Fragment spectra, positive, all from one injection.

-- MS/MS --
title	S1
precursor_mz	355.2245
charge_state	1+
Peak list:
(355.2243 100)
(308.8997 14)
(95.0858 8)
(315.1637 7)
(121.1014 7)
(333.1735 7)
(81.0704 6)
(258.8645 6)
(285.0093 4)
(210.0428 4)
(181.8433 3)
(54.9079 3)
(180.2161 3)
Fragments with one fitting formula: 95.0858 C7H11+, 81.0704 C6H9+. It comes off at 321 s.

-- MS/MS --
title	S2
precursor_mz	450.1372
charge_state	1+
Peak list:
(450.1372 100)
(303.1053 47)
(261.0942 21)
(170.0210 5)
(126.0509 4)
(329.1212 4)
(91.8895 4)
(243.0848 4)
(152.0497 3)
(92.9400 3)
Fragments with one fitting formula: 152.0497 C11H6N+. It comes off at 87 s.

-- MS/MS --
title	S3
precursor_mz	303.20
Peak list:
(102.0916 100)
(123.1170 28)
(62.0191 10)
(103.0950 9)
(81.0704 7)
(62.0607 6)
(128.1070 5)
Fragments with one fitting formula: 102.0916 C5H12NO+, 81.0704 C6H9+. It comes off at 63 s.

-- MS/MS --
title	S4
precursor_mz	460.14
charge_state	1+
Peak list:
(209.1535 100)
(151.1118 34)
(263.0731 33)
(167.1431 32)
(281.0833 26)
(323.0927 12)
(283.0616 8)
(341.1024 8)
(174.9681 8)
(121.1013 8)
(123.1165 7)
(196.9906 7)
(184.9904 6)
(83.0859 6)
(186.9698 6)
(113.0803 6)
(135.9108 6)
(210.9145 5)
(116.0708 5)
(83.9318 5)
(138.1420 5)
Fragments with one fitting formula: 167.1431 C11H19O+, 151.1118 C10H15O+, 116.0708 C5H10NO2+, 83.0859 C6H11+. It comes off at 87 s.

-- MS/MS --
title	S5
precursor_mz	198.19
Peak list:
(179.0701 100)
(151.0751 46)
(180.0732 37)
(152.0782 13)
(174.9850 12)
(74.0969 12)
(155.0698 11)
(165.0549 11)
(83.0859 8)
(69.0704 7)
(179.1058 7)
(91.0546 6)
Unknown. It comes off at 230 s.

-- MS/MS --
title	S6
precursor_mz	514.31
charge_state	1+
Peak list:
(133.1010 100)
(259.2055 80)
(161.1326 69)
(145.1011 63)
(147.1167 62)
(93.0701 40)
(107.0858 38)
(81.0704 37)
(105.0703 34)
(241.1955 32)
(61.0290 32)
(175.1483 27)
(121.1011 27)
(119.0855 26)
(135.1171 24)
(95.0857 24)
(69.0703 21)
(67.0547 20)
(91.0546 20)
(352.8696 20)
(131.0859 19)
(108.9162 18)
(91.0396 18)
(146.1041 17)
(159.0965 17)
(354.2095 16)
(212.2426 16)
Fragments with one fitting formula: 131.0859 C10H11+, 119.0855 C9H11+, 107.0858 C8H11+, 105.0703 C8H9+, 95.0857 C7H11+, 93.0701 C7H9+, 91.0546 C7H7+, 81.0704 C6H9+, 69.0703 C5H9+, 67.0547 C5H7+. It comes off at 262 s.

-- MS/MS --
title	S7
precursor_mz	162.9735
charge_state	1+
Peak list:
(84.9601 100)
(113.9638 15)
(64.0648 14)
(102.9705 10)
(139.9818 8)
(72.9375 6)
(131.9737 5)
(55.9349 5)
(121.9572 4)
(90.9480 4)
Reads as inorganic or metal-containing ion. It comes off at 170 s.

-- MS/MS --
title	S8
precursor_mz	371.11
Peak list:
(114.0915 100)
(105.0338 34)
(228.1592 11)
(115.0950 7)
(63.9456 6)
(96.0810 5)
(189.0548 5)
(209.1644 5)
Fragments with one fitting formula: 114.0915 C6H12NO+, 96.0810 C6H10N+. It comes off at 142 s.

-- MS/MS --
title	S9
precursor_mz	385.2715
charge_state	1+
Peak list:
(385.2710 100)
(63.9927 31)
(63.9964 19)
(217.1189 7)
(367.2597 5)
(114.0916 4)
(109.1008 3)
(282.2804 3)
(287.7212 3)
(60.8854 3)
Fragments with one fitting formula: 114.0916 C6H12NO+, 109.1008 C8H13+. It comes off at 327 s.

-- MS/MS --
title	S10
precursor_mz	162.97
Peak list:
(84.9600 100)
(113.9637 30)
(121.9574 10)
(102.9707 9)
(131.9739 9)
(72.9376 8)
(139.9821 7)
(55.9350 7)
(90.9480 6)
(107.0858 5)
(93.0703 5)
No annotation. It comes off at 190 s.

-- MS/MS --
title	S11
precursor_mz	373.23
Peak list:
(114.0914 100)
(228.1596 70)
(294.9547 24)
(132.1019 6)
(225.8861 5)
Fragments with one fitting formula: 132.1019 C6H14NO2+, 114.0914 C6H12NO+. It comes off at 115 s.

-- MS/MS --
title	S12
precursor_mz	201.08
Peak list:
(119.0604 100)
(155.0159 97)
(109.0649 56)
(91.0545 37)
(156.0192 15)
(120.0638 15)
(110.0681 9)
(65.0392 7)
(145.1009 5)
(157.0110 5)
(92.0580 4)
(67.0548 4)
Fragments with one fitting formula: 109.0649 C7H9O+, 91.0545 C7H7+. It comes off at 218 s.

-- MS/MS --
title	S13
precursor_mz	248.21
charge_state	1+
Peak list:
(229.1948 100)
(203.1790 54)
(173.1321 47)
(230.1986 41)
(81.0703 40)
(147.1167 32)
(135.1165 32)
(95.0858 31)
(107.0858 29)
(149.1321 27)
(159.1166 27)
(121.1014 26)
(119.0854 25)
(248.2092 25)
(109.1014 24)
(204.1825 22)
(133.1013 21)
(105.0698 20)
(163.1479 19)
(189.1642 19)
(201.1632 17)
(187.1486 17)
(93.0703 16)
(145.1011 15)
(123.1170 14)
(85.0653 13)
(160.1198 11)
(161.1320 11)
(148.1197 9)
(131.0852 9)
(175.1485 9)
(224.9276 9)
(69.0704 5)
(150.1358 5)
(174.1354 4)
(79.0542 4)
Fragments with one fitting formula: 173.1321 C13H17+, 163.1479 C12H19+, 109.1014 C8H13+, 95.0858 C7H11+, 81.0703 C6H9+. It comes off at 312 s.

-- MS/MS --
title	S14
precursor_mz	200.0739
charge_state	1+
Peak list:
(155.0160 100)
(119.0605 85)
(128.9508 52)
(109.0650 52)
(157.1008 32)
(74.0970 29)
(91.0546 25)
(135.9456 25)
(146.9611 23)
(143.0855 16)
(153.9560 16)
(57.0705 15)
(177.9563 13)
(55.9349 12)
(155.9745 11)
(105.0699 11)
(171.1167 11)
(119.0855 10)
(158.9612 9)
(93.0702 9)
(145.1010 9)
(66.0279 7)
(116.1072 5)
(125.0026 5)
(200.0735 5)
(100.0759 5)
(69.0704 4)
Fragments with one fitting formula: 119.0855 C9H11+, 109.0650 C7H9O+, 105.0699 C8H9+, 100.0759 C5H10NO+, 93.0702 C7H9+, 91.0546 C7H7+. It comes off at 220 s.

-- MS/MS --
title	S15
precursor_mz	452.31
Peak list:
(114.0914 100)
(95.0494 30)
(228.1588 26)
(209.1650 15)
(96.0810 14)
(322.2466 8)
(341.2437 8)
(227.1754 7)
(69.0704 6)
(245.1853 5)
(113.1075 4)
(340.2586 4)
Fragments with one fitting formula: 114.0914 C6H12NO+, 96.0810 C6H10N+, 95.0494 C6H7O+, 69.0704 C5H9+. It comes off at 163 s.

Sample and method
Source: Euphorbiaceae
Instrument: Q-Exactive Plus
Preparation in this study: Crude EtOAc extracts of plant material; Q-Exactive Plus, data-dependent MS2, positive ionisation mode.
Setting: New Caledonia
Material: plant crude extract
Method: Q-Exactive Plus, ddMS2, positive mode
Extract: ethyl acetate
Title: New Caledonian Euphorbiaceae part1
MassIVE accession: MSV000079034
